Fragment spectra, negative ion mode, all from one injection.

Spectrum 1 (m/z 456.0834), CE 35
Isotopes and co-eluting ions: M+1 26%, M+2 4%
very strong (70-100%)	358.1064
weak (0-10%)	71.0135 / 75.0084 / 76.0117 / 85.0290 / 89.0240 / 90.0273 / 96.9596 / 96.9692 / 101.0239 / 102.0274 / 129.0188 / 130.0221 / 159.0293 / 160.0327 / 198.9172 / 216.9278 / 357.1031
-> Mass differences fit H3PO4 to 358.1064. By mass alone: 75.0084 C2H3O3-. Eluted at 9.0 min.

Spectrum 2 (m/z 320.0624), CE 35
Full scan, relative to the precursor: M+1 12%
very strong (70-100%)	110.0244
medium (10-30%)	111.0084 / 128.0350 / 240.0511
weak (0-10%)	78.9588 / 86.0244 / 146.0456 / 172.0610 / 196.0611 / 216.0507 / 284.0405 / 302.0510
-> Tentatively O=C(O)CCC(NC(=O)C(O)(CC(=O)O)CC(=O)O)C(=O)O or a related isomer (C11H15NO10, [M-H]-). Eluted at 9.2 min.
Fragment ions: 86.0244 C3H4NO2-; 110.0244 C5H4NO2-; 111.0084 C5H3O3-; 128.0350 C5H6NO3-; 240.0511 C10H10NO6- (loss of CH4O4)
Ranked candidates for C11H15NO10 [M-H]-: O=C(O)CCC(NC(=O)CC(O)(CC(=O)O)C(=O)O)C(=O)O: 30%; O=C(O)CCC(NC(=O)C(O)(CC(=O)O)CC(=O)O)C(=O)O: 30%; other: 40%

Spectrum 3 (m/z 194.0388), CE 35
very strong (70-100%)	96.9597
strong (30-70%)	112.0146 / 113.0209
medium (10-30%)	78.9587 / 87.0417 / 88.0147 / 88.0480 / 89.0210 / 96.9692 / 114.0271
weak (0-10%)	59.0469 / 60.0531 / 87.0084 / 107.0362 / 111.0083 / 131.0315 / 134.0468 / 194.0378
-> By mass alone: 134.0468 C5H4N5-. Eluted at 9.3 min.

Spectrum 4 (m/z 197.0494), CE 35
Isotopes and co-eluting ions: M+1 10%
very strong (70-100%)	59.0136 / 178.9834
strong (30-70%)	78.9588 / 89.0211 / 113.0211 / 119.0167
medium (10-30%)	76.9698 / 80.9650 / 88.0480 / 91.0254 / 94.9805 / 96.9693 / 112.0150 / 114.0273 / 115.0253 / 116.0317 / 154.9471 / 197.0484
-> By mass alone: 59.0136 C2H3O2-. Eluted at 9.5 min.

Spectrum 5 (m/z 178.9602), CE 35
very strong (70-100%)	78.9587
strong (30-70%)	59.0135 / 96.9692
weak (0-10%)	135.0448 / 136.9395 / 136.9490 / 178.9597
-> Reads as inorganic or metal-containing ion. The spectrum may be mixed. Eluted at 9.7 min.

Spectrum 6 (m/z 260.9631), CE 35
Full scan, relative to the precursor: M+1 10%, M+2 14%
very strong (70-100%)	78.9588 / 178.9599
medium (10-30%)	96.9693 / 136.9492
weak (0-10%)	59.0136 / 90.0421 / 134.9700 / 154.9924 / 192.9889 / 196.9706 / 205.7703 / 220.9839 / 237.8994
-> Reads as inorganic or metal-containing ion. Eluted at 9.7 min.

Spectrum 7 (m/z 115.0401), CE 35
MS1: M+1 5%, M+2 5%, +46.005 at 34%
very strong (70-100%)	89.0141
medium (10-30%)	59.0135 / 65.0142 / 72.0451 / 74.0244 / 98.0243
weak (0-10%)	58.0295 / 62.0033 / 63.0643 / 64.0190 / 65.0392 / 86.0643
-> Best ion formula, uncertain: C5H7O3-. Much of the strong signal is not assigned to this ion. Eluted at 9.8 min.

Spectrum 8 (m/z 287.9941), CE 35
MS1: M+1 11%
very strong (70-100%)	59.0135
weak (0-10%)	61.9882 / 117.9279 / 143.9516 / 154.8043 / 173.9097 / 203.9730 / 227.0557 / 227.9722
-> Candidate ion formulas, none certain: C8H8N3O5P2- (score 0.42, explains 74%). By mass alone: 59.0135 C2H3O2-. Eluted at 10.2 min.

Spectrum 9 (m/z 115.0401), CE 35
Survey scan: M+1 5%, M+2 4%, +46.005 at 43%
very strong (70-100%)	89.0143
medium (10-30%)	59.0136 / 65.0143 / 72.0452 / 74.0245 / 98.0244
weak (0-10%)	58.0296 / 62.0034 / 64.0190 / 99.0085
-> Best ion formula, uncertain: C5H7O3-. Much of the strong signal is not assigned to this ion. Eluted at 10.8 min.

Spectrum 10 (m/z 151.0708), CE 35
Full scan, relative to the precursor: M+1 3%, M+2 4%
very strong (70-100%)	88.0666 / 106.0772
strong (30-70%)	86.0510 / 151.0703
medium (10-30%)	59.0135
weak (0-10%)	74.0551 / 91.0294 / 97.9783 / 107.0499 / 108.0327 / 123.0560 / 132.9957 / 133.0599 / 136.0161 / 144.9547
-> By mass alone: 59.0135 C2H3O2-. Eluted at 10.8 min.

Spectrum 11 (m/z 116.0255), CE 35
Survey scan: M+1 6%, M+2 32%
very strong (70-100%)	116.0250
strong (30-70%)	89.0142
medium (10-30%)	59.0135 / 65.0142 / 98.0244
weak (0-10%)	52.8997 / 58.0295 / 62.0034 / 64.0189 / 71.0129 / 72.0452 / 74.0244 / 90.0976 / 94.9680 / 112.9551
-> Likely formula C6H3N3 ([M-H]-, ion C6H2N3-). Eluted at 11.7 min.

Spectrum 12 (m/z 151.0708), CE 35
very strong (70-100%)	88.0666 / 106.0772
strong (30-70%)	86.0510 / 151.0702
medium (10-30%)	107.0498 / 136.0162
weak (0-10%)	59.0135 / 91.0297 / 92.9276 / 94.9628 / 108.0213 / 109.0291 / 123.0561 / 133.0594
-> By mass alone: 59.0135 C2H3O2-. Eluted at 12.3 min.

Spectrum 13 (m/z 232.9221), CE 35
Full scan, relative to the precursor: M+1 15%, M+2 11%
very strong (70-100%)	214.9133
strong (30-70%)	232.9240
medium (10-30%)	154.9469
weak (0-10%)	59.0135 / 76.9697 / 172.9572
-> Reads as inorganic or metal-containing ion. Eluted at 12.4 min.

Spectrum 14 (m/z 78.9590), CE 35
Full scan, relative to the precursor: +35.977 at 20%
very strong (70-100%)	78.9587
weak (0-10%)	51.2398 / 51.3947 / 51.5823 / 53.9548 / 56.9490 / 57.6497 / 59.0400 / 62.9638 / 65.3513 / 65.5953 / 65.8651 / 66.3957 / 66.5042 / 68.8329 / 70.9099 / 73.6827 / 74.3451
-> Reads as inorganic or metal-containing ion. Eluted at 12.4 min.

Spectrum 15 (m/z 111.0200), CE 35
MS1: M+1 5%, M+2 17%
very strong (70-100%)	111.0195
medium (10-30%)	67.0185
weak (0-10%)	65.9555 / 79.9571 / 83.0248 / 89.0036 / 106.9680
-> Likely formula C4H4N2O2 ([M-H]-, ion C4H3N2O2-). Eluted at 12.4 min.

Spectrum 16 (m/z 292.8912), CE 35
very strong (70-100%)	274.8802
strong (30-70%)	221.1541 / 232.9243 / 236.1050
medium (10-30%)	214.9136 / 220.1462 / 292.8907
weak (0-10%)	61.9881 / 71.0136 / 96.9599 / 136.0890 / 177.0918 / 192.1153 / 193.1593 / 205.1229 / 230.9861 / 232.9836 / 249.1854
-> Reads as inorganic or metal-containing ion. This scan alone may not settle the call. The spectrum may be mixed. Eluted at 12.7 min.

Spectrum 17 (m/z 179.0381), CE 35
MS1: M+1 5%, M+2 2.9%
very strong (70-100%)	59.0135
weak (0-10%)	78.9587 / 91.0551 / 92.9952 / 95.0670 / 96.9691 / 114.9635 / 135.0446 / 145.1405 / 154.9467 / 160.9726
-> Candidate ion formulas, none certain: C6H11O4S- (score 0.67, explains 38%). The first would be C6H12O4S as [M-H]-. By mass alone: 59.0135 C2H3O2-. Eluted at 12.8 min.

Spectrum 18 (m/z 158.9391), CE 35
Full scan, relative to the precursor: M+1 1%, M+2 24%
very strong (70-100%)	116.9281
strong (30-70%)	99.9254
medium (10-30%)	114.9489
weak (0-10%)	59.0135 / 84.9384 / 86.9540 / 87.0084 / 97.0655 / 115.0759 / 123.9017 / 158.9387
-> Reads as inorganic or metal-containing ion. Eluted at 13.1 min.

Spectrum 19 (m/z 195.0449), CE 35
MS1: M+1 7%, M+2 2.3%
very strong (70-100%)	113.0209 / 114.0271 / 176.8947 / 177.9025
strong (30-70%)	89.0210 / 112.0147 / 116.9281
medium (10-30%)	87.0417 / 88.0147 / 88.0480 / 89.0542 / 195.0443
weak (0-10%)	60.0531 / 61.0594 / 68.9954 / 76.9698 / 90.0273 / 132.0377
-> Best ion formula, uncertain: C5H11N2O4S-. The call may need more than this one scan. Much of the strong signal is not assigned to this ion. Eluted at 13.4 min.

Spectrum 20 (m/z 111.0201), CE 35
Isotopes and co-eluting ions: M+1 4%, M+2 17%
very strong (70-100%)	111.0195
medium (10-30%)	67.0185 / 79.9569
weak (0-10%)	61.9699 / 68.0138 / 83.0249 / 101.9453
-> Likely formula C4H4N2O2 ([M-H]-, ion C4H3N2O2-). Eluted at 13.6 min.

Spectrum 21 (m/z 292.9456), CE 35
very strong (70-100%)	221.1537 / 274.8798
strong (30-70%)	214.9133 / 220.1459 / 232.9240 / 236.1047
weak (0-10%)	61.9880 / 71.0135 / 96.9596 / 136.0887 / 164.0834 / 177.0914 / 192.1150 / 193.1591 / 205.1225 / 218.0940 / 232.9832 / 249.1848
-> Reads as inorganic or metal-containing ion. The spectrum may be mixed. Eluted at 13.9 min.

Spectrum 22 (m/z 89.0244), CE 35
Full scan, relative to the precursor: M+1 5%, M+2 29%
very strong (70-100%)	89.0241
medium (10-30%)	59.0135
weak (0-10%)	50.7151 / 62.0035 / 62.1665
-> Composition C3H5O3-; not identified further. This scan alone may not settle the call. Eluted at 14.3 min.

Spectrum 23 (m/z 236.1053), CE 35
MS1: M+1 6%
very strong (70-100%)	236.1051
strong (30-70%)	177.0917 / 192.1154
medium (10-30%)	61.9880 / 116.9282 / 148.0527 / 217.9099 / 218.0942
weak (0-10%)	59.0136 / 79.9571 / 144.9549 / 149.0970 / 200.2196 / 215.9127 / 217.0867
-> Mass differences fit H2O to 218.0942, CO2 to 192.1154. Eluted at 14.6 min.

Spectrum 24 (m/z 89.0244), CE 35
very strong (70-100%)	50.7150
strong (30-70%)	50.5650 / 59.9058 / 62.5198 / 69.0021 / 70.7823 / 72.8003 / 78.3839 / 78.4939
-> Composition C3H5O3-; not identified further. This scan alone may not settle the call. Much of the strong signal is not assigned to this ion. Eluted at 15.0 min.

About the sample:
Species: Homo sapiens
Instrument: Thermo Orbitrap Fusion Lumos Tribrid
Run details: method: HILIC negative mode; clinical group: leukemia; material: pre-infusion CD19 CAR-T cells; outcome: Short term responders; sample source: CAR-T cells
Project: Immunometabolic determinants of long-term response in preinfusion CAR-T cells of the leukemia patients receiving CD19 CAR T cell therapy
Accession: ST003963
